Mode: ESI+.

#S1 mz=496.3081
strong (>30%): 89.058 133.086 396.327 [C24H46NOS+ loss of C3O4] 398.340 [C27H44NO+ loss of H2O4S]
medium (5-30%): 144.077 146.092 166.091 177.111 397.327 399.344 414.334 [C27H44NO2+ loss of H2O3S] 416.352 [C27H46NO2+ loss of SO3] 494.290 496.302 [C27H46NO5S+ precursor]
-> Best ion formula, uncertain: C27H46NO5S+. Class: Steroids and steroid derivatives. Observed at 2.9 min.

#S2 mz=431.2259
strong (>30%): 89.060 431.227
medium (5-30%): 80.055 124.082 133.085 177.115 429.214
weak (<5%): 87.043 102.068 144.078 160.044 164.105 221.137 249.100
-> Small ions: 133.085 C6H13O3+, 89.060 C4H9O2+. Commonly read as 133.085 (polyethylene glycol unit), 89.060 (polyethylene glycol unit), though other structures fit. Observed at 2.9 min.

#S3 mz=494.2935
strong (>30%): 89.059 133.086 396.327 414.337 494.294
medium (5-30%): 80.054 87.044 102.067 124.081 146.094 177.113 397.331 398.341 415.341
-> Small ions: 89.059 C4H9O2+, 87.044 C4H7O2+. Commonly read as 89.059 (polyethylene glycol unit), though other structures fit. Observed at 2.9 min.

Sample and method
Source: Homo sapiens
MS platform: maXis
This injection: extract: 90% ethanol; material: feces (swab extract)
Dataset: AMG 500 09202016
